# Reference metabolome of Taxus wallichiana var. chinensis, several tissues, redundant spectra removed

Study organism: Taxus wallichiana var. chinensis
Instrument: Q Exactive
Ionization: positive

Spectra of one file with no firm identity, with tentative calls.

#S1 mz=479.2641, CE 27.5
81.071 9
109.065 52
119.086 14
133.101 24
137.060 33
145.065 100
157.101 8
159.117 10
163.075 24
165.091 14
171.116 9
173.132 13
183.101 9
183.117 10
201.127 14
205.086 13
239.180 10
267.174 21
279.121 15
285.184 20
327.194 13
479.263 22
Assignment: Ion formula probably C26H39O8+. Estimated probability 0.60.

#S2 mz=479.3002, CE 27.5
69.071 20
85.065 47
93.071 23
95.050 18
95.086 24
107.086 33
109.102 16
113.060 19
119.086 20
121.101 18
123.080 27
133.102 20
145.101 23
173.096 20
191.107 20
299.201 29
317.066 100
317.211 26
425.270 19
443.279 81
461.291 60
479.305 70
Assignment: Precursor loses H2O to 461.291, 2 H2O to 443.279. By mass alone: 145.101 C11H13+, 123.080 C8H11O+, 119.086 C9H11+, 107.086 C8H11+, 95.086 C7H11+.

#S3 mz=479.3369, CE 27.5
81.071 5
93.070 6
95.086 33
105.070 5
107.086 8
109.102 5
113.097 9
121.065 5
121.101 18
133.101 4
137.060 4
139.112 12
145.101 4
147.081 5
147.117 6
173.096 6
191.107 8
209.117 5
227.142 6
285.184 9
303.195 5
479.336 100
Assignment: Fragments: 121.101 C9H13+, 95.086 C7H11+. Ion C28H47O6+, likely [M+H]+ of C28H46O6; structure open. Likely class: Steroids and steroid derivatives. Estimated probability 0.78.
Chance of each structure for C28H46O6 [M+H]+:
  CC(C)(O)CCCC(O)C(C)(O)C1CCC2C3=CC(=O)C4CC(O)C(O)CC4(C)C3CCC21C (in silico) 0.07
  CC(C)C(C)CC(O)C(C)(O)C1CCC2(O)C3=CC(=O)C4CC(O)C(O)CC4(C)C3CCC12C 0.04
  CC(C)(C)CCC(O)C(C)(O)C1CCC2(O)C3=CC(=O)C4CC(O)C(O)CC4(C)C3CCC12C 0.03
  not listed 0.86

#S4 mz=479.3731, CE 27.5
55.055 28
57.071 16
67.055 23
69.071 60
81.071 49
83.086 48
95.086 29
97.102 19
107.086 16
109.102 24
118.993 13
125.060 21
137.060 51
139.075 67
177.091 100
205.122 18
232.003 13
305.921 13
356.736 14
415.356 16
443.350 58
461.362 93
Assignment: Ion C29H51O5+, likely [M+H]+ of C29H50O5; structure open. Likely class: Prenol lipids. Estimated probability 0.80.

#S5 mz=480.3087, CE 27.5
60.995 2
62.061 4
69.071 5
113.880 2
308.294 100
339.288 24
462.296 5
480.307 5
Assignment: Main product ions: 308.294 C20H38NO+, 69.071 C5H9+. Probably LPE 18:1, C23H46NO7P, as [M+H]+. Estimated probability 0.87.

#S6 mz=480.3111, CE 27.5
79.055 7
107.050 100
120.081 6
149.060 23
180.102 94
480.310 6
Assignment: Tentative formulas, best first: C30H42NO4+ (87% of fragment height). By mass alone: 120.081 C8H10N+, 107.050 C7H7O+.

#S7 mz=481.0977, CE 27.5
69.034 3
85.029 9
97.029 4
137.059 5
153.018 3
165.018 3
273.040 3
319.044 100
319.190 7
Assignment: [M+H]+ of C21H20O13; probably Myricetin-3-O-galactoside, O=c1c(OC2OC(CO)C(O)C(O)C2O)c(-c2cc(O)c(O)c(O)c2)oc2cc(O)cc(O)c12 or a near isomer. Likely class: Flavonoids. Estimated probability 0.83.

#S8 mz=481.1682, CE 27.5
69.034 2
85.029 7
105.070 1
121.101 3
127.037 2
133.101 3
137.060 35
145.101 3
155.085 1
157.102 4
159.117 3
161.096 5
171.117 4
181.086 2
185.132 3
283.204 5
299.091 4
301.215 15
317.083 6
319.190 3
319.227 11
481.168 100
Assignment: By mass alone: 171.117 C13H15+, 157.102 C12H13+, 137.060 C8H9O2+, 133.101 C10H13+, 121.101 C9H13+.
